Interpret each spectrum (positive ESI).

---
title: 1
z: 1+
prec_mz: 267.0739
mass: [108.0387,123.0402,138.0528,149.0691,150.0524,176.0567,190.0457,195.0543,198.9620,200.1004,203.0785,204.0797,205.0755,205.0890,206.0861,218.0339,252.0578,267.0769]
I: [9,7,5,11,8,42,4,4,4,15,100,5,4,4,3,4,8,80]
ann: [null,"C5H8NaO2+","C5H9NNaO2+",null,"C6H9NNaO2+",null,null,"C7H12N2NaOS+",null,null,"C9H12N2NaO2+",null,"C9H14N2NaS+",null,null,null,null,"C10H16N2NaO3S+ precursor"]
Assignment: Best ion formula, uncertain: C10H16N2NaO3S+. A better scan would help confirm this. Retention 0.4 min.
Candidates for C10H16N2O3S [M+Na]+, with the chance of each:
- Cyclo(L-Pro-OMet), C[S+]([O-])CCC1NC(=O)C2CCCN2C1=O, p=26%
- not listed, p=74%

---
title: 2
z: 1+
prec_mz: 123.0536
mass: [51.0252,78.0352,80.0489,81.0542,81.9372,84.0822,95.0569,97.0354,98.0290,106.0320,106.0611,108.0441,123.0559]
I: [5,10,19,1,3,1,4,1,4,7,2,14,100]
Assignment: Best ion formula, uncertain: C6H7N2O+. Retention 0.4 min.

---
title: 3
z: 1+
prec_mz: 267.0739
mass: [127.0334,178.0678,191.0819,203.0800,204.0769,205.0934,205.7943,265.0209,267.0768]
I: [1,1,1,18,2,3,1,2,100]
ann: ["C5H7N2S+","C10H12NS+","C10H11N2O2+",null,null,"C9H14N2NaO2+",null,null,"C10H16N2NaO3S+ precursor"]
Assignment: Best ion formula, uncertain: C10H16N2NaO3S+. A better scan would help confirm this. Retention 0.4 min.
Candidates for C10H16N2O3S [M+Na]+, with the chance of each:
- Cyclo(L-Pro-OMet), C[S+]([O-])CCC1NC(=O)C2CCCN2C1=O, p=22%
- not listed, p=78%

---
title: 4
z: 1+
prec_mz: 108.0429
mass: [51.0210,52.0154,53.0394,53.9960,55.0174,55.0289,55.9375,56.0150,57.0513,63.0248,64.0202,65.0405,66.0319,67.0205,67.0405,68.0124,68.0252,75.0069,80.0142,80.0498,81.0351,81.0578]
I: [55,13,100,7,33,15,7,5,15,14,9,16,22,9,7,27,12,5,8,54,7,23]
ann: [null,null,"C4H5+","C2NO+","C3H3O+",null,null,null,null,null,null,null,null,null,null,"C3H2NO+",null,null,"C4H2NO+","C5H6N+",null,null]
Assignment: The ion is C6H6NO+. A better scan would help confirm this. Retention 0.4 min.

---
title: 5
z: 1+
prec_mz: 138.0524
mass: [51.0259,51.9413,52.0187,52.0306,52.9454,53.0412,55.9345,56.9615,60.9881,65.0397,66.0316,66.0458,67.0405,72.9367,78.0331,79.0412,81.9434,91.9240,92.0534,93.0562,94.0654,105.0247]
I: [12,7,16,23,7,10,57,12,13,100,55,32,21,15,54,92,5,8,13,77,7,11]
ann: [null,null,"C3H2N+",null,null,null,null,null,null,"C5H5+","C2H5NNa+",null,null,null,"C5H4N+",null,null,null,null,null,null,null]
Assignment: Best ion formula, uncertain: C5H9NNaO2+. A better scan would help confirm this. Retention 0.1 min.

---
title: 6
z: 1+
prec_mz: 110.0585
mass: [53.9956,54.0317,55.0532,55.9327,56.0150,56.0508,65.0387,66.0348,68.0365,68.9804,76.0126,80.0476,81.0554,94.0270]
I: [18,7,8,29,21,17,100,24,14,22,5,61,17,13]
ann: [null,null,"C4H7+",null,null,"C3H6N+","C5H5+","C4H4N+",null,null,null,"C5H6N+",null,"C5H4NO+"]
Assignment: Likely formula C6H7NO ([M+H]+, ion C6H8NO+). Class: Pyridines and derivatives. A better scan would help confirm this. Retention 0.4 min.
Candidates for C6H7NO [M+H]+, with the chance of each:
- 6-Methyl-3-hydroxypyridine, Cc1ccc(O)cn1, p=32%
- not listed, p=68%

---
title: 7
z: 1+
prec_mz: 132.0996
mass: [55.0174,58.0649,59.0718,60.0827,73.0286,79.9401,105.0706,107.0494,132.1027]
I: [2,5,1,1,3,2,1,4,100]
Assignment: Fragments with one fitting formula: 58.0649 C3H8N+. Retention 0.2 min.

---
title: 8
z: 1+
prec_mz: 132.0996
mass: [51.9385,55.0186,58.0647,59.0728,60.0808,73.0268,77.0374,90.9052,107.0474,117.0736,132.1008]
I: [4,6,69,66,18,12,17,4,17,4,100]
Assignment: Mass differences fit C3H9N to 73.0268. Fragments with one fitting formula: 73.0268 C3H5O2+, 60.0808 C3H10N+, 58.0647 C3H8N+. Retention 0.1 min.

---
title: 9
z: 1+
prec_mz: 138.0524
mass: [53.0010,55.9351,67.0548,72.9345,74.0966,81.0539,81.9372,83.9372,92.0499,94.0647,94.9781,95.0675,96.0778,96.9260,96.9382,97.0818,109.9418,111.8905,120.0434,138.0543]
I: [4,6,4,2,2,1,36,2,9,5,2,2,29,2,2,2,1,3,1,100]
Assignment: Best ion formula, uncertain: C7H8NO2+. Retention 0.2 min.

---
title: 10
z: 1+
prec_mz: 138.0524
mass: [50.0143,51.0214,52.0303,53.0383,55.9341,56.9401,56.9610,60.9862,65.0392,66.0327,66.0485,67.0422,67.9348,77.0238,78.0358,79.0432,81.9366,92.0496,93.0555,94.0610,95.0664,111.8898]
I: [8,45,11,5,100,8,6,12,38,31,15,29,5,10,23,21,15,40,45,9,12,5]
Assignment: Fragments with one fitting formula: 65.0392 C5H5+. Retention 0.1 min.

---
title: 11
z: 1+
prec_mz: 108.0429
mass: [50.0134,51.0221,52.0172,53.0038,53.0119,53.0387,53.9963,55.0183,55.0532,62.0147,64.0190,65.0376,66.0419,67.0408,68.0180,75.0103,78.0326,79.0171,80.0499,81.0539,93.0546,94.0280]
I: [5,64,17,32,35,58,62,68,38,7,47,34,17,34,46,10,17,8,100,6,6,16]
ann: [null,"C4H3+","C3H2N+",null,null,"C4H5+","C2NO+","C3H3O+",null,null,"C4H2N+","C5H5+",null,null,null,null,"C5H4N+","C5H3O+","C5H6N+",null,null,"C5H4NO+"]
Assignment: The ion is C6H6NO+. A better scan would help confirm this. Retention 0.4 min.

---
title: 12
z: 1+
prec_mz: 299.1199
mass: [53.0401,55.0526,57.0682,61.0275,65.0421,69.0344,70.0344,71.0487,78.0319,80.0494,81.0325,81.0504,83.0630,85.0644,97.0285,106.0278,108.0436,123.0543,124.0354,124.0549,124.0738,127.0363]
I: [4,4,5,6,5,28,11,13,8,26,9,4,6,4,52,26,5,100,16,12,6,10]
ann: [null,"C4H7+","C4H9+","C2H5O2+",null,"C4H5O+",null,"C4H7O+","C5H4N+","C5H6N+","C5H5O+",null,null,"C5H9O+","C5H5O2+","C6H4NO+","C6H6NO+","C6H7N2O+",null,null,"C7H10NO+",null]
Assignment: The ion is C13H19N2O6+. Class: Organooxygen compounds. A better scan would help confirm this. Retention 0.3 min.
Candidates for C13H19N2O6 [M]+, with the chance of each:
- COC1OC(C[n+]2cccc(C(N)=O)c2)C(O)C(O)C1O (in silico), p=14%
- COC1OC(CO)C(O)C(O)C1[n+]1cccc(C(N)=O)c1 (in silico), p=4%
- not listed, p=82%

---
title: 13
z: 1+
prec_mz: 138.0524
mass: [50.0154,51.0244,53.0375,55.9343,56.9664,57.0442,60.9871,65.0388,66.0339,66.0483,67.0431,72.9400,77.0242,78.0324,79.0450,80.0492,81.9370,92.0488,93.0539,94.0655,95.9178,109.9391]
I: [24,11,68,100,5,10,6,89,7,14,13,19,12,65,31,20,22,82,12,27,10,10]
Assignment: Best ion formula, uncertain: C5H9NNaO2+. A better scan would help confirm this. Retention 0.2 min.

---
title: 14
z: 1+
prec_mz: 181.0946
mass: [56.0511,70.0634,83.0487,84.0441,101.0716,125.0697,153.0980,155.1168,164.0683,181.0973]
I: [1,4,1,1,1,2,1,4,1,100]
ann: [null,"C4H8N+","C5H7O+","C4H6NO+","C4H9N2O+","C6H9N2O+",null,null,null,"C9H13N2O2+ precursor"]
Assignment: Best ion formula, uncertain: C9H13N2O2+. A better scan would help confirm this. Retention 0.4 min.

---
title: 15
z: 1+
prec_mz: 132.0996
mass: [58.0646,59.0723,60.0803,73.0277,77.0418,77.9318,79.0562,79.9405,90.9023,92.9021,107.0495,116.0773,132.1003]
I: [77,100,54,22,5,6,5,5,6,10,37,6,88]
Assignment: Fragments with one fitting formula: 73.0277 C3H5O2+, 60.0803 C3H10N+, 58.0646 C3H8N+. Retention 0.3 min.

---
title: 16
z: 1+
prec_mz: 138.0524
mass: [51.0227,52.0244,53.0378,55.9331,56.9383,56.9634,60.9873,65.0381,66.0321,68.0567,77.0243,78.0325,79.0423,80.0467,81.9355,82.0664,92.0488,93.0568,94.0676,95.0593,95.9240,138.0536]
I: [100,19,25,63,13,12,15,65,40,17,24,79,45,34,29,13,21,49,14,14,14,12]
ann: ["C4H3+",null,"C4H5+",null,null,null,null,"C5H5+",null,null,null,null,null,"C3H7NNa+",null,null,null,null,null,null,null,"C5H9NNaO2+ precursor"]
Assignment: Best ion formula, uncertain: C5H9NNaO2+. A better scan would help confirm this. Retention 0.2 min.

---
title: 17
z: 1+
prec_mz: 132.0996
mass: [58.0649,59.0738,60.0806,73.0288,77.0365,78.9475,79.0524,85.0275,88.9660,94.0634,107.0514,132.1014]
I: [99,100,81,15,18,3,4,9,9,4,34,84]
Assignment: Fragments with one fitting formula: 60.0806 C3H10N+, 58.0649 C3H8N+. Retention 0.2 min.

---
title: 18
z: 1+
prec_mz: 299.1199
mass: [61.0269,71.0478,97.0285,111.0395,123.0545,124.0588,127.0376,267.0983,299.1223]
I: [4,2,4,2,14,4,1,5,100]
ann: ["C2H5O2+","C4H7O+","C5H5O2+",null,"C6H7N2O+",null,"C6H7O3+","C12H15N2O5+","C13H19N2O6+ precursor"]
Assignment: Likely formula C13H19N2O6 ([M]+, ion C13H19N2O6+). Class: Organooxygen compounds. Retention 0.3 min.
Candidates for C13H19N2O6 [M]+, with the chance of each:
- COC1OC(C[n+]2cccc(C(N)=O)c2)C(O)C(O)C1O (in silico), p=16%
- COC1OC(CO)C(O)C(O)C1[n+]1cccc(C(N)=O)c1 (in silico), p=4%
- not listed, p=80%

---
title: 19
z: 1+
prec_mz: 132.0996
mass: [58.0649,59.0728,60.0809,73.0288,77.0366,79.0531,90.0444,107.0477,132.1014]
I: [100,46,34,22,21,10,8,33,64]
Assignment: Fragments with one fitting formula: 60.0809 C3H10N+, 58.0649 C3H8N+. Retention 0.1 min.

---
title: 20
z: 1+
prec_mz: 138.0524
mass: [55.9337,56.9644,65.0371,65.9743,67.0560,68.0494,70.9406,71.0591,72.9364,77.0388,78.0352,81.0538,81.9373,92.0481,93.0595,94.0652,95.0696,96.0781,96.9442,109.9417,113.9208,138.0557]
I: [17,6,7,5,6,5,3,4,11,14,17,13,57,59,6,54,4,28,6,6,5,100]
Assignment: Mass differences fit CH2O2 to 92.0481. Fragments with one fitting formula: 68.0494 C4H6N+. Retention 0.3 min.

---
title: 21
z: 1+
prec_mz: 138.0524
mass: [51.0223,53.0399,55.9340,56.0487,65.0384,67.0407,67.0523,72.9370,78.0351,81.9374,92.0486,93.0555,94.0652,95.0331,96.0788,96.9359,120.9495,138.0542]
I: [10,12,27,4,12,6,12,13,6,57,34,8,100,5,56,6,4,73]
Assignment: Fragments with one fitting formula: 53.0399 C4H5+. Retention 0.1 min.

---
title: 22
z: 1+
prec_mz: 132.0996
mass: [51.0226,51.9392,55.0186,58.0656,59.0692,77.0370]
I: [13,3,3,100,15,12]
ann: ["C4H3+",null,null,"C3H8N+",null,null]
Assignment: Likely formula C6H13NO2 ([M+H]+, ion C6H14NO2+). Retention 0.1 min.
Candidates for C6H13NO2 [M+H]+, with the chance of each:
- Alanine betaine, CC(C(=O)[O-])[N+](C)(C)C, p=10%
- not listed, p=90%

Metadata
Sample origin: Antarctic bacteria
Mass spectrometer: Agilent QTOF
Study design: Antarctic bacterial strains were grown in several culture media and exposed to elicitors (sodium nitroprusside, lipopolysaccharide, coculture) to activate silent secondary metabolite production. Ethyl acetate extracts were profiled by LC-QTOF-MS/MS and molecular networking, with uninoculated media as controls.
Treatment: sodium nitroprusside (SNP)
Medium: SBD
Title: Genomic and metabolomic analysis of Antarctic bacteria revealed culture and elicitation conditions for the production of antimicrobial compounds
Keywords: Metabolome, Antarctic, Bacteria
